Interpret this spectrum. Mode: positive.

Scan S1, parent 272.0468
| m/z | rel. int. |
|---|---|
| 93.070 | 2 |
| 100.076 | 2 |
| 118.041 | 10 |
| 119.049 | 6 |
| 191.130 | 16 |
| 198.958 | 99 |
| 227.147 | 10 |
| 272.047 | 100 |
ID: Formula: undetermined. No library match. It comes off at 514 s.

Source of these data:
Source given for the study: environmental samples
Acquired on: Q Exactive
Study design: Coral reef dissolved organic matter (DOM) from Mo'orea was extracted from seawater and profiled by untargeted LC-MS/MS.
Setting: coral reef, Mo'orea
Method: Q Exactive LC-MS/MS, PPL extract
Material: seawater DOM (PPL extract)
Dataset: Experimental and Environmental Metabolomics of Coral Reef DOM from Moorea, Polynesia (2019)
